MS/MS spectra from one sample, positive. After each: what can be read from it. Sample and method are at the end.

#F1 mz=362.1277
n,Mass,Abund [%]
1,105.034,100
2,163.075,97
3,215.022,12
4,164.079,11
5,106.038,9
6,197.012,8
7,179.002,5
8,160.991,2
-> Ranked ion formulas (unconfirmed): C17H21N3O4P+ 0.10. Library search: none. RT 6.7 min.

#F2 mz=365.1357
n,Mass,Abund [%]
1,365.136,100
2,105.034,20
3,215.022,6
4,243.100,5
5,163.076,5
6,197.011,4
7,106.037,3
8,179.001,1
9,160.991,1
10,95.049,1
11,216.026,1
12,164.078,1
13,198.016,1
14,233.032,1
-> [M+Na]+ of C20H22O5; best candidate, uncertain: Di(propylene glycol) dibenzoate, CC(COCC(C)OC(=O)c1ccccc1)OC(=O)c1ccccc1. Class: Benzene and substituted derivatives. Estimated probability 0.55. RT 6.8 min.
Peak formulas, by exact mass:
365.136 = C20H22NaO5+ precursor
163.076 = C10H11O2+
105.034 = C7H5O+
95.049 = C6H7O+
Candidates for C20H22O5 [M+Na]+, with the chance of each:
Di(propylene glycol) dibenzoate, CC(COCC(C)OC(=O)c1ccccc1)OC(=O)c1ccccc1, p=55%
2-(2-benzoyloxypropoxy)propyl benzoate, CC(COC(=O)c1ccccc1)OCC(C)OC(=O)c1ccccc1, p=16%
2-(1-benzoyloxypropan-2-yloxy)propyl benzoate, CC(COC(=O)c1ccccc1)OC(C)COC(=O)c1ccccc1, p=7%
none of these, p=22%

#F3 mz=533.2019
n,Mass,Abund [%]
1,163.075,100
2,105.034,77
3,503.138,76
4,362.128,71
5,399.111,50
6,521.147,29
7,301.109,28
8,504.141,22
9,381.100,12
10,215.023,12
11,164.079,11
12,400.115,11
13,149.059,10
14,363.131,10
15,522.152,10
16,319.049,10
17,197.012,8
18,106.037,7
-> Ion formula probably C26H26FN8O4+. The call may need more than this one scan. Estimated probability 0.75. RT 6.8 min.
Candidates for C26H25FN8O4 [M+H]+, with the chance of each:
C#CCN(Cc1cc2c(=O)[nH]c(C)nc2cc1C)c1ccc(C(=O)NC(CCc2nn[nH]n2)C(=O)O)c(F)c1, p=50%
none of these, p=50%

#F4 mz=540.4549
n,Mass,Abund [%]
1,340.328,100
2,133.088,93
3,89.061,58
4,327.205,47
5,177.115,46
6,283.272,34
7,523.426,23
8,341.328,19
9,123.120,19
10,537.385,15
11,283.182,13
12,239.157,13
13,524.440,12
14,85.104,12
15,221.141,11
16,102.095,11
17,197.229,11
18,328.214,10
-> Ion formula probably C29H58N5O4+. The call may need more than this one scan. Estimated probability 0.54. RT 7.8 min.
Peak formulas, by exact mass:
523.426 = C29H55N4O4+ (loss of NH3)
327.205 = C15H27N4O4+
283.272 = C17H35N2O+
283.182 = C18H23N2O+
239.157 = C16H19N2+
197.229 = C14H29+

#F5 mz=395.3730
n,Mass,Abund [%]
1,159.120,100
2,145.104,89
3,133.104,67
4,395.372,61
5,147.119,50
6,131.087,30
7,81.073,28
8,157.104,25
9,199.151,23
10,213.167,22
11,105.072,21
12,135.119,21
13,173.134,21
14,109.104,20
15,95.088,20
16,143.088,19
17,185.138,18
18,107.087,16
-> Small ions: 135.119 C10H15+, 107.087 C8H11+. No confident formula. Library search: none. RT 7.8 min.

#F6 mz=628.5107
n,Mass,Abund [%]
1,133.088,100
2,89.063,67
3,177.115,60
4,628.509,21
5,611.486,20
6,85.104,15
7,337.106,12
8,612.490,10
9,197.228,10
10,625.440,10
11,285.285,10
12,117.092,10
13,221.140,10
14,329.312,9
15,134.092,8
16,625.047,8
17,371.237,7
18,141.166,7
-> Neutral losses: NH3 to 611.486. Small ions: 141.166 C10H21+. No confident formula. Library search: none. RT 8.0 min.

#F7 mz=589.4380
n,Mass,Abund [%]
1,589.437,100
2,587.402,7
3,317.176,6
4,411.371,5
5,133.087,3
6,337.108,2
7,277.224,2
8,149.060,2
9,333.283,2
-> Ion formula probably C32H61O9+. This ion alone may not settle the call. RT 8.1 min.

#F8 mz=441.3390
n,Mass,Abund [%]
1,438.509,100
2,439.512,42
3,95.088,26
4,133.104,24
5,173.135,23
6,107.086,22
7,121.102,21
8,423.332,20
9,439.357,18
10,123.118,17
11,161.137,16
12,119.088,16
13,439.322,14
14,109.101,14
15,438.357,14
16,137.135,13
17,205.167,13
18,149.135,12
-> Ion formula probably C29H45O3+. A better scan would help confirm this. Much of the strong signal is not assigned to this ion. RT 8.3 min.

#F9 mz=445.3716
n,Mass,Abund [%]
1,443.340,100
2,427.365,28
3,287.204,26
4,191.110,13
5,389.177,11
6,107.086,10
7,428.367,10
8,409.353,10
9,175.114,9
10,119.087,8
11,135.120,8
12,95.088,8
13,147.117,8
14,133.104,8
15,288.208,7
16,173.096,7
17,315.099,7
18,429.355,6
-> Ion formula C29H49O3+; adduct and structure open. A better scan would help confirm this. Much of the strong signal is not assigned to this ion. RT 8.3 min.

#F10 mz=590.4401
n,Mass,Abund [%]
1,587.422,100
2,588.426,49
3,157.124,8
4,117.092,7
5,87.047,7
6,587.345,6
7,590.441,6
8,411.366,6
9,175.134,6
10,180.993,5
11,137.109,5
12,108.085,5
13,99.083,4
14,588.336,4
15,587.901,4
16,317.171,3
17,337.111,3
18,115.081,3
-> Small ions: 157.124 C9H17O2+, 137.109 C8H13N2+. No confident formula. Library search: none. RT 8.4 min.

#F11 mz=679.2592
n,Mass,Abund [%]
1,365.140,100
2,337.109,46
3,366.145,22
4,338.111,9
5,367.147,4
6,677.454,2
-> Ranked ion formulas (unconfirmed): C33H43O15+ 0.39; C31H44NaO15+ 0.10. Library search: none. RT 8.5 min.

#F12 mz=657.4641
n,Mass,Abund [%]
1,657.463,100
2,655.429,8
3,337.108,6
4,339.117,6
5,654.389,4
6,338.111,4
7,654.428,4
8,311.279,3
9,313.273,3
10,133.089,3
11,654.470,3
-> Ion formula probably C34H66NaO10+. A better scan would help confirm this. RT 8.5 min.

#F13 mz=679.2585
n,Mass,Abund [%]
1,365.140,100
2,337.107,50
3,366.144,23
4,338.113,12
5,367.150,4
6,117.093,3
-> Ranked ion formulas (unconfirmed): C33H43O15+ 0.46; C31H44NaO15+ 0.14. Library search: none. RT 9.0 min.

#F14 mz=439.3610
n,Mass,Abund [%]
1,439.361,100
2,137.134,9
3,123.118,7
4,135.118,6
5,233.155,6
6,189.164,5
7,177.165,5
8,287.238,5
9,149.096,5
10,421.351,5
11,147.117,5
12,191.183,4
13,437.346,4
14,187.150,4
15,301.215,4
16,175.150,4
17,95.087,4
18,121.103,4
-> C30H47O2+; most likely C30H46O2 as [M+H]+. No structure assigned. Class: Prenol lipids. A better scan would help confirm this. Estimated probability 0.86. RT 9.1 min.
Peak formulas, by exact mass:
439.361 = C30H47O2+ precursor
421.351 = C30H45O+ (loss of H2O)
301.215 = C20H29O2+
287.238 = C20H31O+
233.155 = C15H21O2+
189.164 = C14H21+
187.150 = C14H19+
177.165 = C13H21+
175.150 = C13H19+
149.096 = C10H13O+
147.117 = C11H15+
137.134 = C10H17+
135.118 = C10H15+
123.118 = C9H15+
121.103 = C9H13+
95.087 = C7H11+
Candidates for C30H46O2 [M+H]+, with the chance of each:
CC1(CO)CCC2(C)CCC3(C)C(=CC(=O)C4C5(C)CC=CC(C)(C)C5CCC43C)C2C1, p=6%
CC1CCC2(C)CCC3(C)C(=CC(=O)C4C5(C)CCC(=O)C(C)(C)C5CCC43C)C2C1C, p=5%
Olean-12-ene-3,11-dione, CC1(C)CCC2(C)CCC3(C)C(=CC(=O)C4C5(C)CCC(=O)C(C)(C)C5CCC43C)C2C1, p=5%
none of these, p=84%

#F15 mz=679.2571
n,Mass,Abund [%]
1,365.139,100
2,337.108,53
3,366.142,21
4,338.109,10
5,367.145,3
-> Ranked ion formulas (unconfirmed): C33H43O15+ 0.26. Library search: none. RT 9.1 min.

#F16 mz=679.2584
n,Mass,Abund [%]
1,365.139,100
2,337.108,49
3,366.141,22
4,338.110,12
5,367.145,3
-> Ranked ion formulas (unconfirmed): C33H43O15+ 0.32. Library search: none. RT 9.2 min.

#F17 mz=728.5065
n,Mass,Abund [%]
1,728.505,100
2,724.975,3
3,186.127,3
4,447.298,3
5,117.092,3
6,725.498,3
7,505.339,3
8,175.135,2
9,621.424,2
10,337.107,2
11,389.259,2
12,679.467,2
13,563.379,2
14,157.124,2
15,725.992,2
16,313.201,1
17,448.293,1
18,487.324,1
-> Small ions: 157.124 C9H17O2+. No confident formula. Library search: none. RT 9.2 min.

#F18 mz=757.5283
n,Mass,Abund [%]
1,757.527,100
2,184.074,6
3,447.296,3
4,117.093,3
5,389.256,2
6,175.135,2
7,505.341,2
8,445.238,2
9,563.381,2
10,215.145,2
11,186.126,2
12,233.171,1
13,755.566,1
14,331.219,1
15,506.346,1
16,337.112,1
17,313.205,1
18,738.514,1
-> Ion formula probably C42H75N2NaO6P+. This ion alone may not settle the call. Estimated probability 0.86. RT 9.4 min.
Peak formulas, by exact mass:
757.527 = C42H75N2NaO6P+ precursor
215.145 = C15H19O+
117.093 = C6H13O2+

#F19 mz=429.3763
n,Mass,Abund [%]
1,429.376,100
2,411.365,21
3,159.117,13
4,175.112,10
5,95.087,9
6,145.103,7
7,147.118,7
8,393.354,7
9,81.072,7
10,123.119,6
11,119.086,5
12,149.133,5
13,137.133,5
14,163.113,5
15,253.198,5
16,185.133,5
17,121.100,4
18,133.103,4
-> Tentatively CCC(CCC(C)C1CCC2C3C(=O)C=C4CC(O)CCC4(C)C3CCC12C)C(C)C or a related isomer (C29H48O2, [M+H]+). Class: Steroids and steroid derivatives. Estimated probability 0.50. RT 9.4 min.
Peak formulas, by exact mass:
429.376 = C29H49O2+ precursor
411.365 = C29H47O+ (loss of H2O)
393.354 = C29H45+ (loss of 2 H2O)
185.133 = C14H17+
175.112 = C12H15O+
163.113 = C11H15O+
159.117 = C12H15+
149.133 = C11H17+
147.118 = C11H15+
137.133 = C10H17+
133.103 = C10H13+
123.119 = C9H15+
121.100 = C9H13+
119.086 = C9H11+
95.087 = C7H11+
81.072 = C6H9+
Candidates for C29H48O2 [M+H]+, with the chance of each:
CCC(CCC(C)C1CCC2C3C(=O)C=C4CC(O)CCC4(C)C3CCC12C)C(C)C, p=24%
6alpha-hydroxystigmast-4-en-3-one, CCC(CCC(C)C1CCC2C3CC(O)C4=CC(=O)CCC4(C)C3CCC12C)C(C)C, p=10%
CCC(CCC(C)C1CCC2C3C(C=O)=C4CC(O)CCC4(C)C3CCC12C)C(C)C, p=5%
none of these, p=61%

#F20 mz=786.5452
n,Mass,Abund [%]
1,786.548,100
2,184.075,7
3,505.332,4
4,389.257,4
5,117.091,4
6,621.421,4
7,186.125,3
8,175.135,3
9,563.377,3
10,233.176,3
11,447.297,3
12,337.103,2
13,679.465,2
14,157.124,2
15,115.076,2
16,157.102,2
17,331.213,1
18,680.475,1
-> Ion formula probably C44H78NNaO7P+. This ion alone may not settle the call. Estimated probability 0.76. RT 9.6 min.
Peak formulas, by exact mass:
786.548 = C44H78NNaO7P+ precursor
621.421 = C34H63NaO6P+
233.176 = C12H25O4+
186.125 = C11H17NNa+
175.135 = C9H19O3+
157.124 = C9H17O2+
157.102 = C12H13+
117.091 = C6H13O2+
115.076 = C6H11O2+

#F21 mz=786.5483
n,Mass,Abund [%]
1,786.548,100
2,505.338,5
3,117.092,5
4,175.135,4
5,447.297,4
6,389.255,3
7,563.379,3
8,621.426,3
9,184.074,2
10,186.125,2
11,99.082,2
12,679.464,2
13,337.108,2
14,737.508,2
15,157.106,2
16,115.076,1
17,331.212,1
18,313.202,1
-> Ion formula probably C44H78NNaO7P+. This ion alone may not settle the call. RT 9.6 min.

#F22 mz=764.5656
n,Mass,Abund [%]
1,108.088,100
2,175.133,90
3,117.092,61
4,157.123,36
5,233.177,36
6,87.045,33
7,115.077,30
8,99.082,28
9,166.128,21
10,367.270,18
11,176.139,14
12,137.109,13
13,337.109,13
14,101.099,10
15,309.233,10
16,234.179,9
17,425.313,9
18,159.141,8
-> Ion formula probably C44H79NO7P+. A better scan would help confirm this. Estimated probability 0.64. RT 9.6 min.
Peak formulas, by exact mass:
233.177 = C12H25O4+
175.133 = C9H19O3+
157.123 = C9H17O2+
117.092 = C6H13O2+
115.077 = C6H11O2+
99.082 = C6H11O+
87.045 = C4H7O2+

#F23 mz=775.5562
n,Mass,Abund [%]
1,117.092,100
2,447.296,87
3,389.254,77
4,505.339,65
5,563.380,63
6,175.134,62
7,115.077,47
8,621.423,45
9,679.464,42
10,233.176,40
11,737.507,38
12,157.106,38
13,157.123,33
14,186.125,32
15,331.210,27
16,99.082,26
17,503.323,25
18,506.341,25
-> Small ions: 115.077 C6H11O2+. No confident formula. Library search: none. RT 9.6 min.

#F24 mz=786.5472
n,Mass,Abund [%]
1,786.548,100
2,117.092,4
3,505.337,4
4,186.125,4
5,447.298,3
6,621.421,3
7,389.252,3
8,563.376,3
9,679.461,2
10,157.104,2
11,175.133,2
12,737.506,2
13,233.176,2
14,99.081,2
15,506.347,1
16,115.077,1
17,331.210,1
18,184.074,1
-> A weak lead: PC O-36:6, C44H78NO7P, [M+Na]+. This ion alone may not settle the call. Estimated probability 0.67. RT 9.7 min.
Peak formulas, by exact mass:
786.548 = C44H78NNaO7P+ precursor
621.421 = C34H63NaO6P+
233.176 = C12H25O4+
186.125 = C11H17NNa+
175.133 = C9H19O3+
117.092 = C6H13O2+
115.077 = C6H11O2+
99.081 = C6H11O+

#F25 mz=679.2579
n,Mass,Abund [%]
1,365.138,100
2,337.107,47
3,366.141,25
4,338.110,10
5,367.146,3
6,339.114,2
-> Ranked ion formulas (unconfirmed): C33H43O15+ 0.29. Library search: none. RT 9.7 min.

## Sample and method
Sample origin: Homo sapiens
MS platform: maXis
Preparation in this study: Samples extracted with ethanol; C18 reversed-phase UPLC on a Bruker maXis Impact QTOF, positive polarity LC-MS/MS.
Material: oral cavity swab
Clinical group: healthy late preterm infant
Method: C18 RP-UPLC maXis Impact positive mode
Accession: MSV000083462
